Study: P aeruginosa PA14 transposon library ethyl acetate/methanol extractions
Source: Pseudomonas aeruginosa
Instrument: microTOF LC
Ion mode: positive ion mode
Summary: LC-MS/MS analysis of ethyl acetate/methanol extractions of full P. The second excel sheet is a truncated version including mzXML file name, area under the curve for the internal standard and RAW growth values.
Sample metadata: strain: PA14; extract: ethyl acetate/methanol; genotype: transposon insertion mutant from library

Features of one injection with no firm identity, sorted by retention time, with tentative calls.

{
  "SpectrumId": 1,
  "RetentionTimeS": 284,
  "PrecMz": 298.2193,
  "peakList": [[298.217, 999, "precursor"], [159.067, 533], [172.076, 410, "C11H10NO+"], [296.201, 200], [173.083, 113], [160.073, 90], [184.077, 80, "C12H10NO+"], [210.090, 63], [198.090, 47, "C13H12NO+"], [158.058, 34, "C10H8NO+"]]
}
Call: Tentatively CCCCCCCCC=CCc1cc(=O)c2ccccc2[nH]1 or a related isomer (C20H27NO, [M+H]+). Likely class: Quinolines and derivatives. (p = 0.51).
Structure candidates for C20H27NO [M+H]+, most likely first: CCCCCCCCC=CCc1cc(=O)c2ccccc2[nH]1, p=0.51; 2-[(E)-dec-1-enyl]-1-methylquinolin-4-one, CCCCCCCCC=Cc1cc(=O)c2ccccc2n1C, p=0.06; 2-octyl-1-prop-1-enylquinolin-4-one, CC=Cn1c(CCCCCCCC)cc(=O)c2ccccc21, p=0.04; something else, p=0.39

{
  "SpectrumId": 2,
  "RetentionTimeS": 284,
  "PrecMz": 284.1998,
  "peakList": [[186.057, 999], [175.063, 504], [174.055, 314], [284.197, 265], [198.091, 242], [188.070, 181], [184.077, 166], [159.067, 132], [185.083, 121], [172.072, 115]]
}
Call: Best ion formula, uncertain: C19H26NO+. Some main peaks are unassigned, so the spectrum may be mixed.

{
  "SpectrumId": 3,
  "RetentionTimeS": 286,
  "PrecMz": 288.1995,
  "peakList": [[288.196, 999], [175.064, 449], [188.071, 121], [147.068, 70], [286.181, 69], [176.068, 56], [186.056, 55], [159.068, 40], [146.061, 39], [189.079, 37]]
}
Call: Reads as magnesium adduct ion (MgC14H29N2ONa+). (p = 0.58)
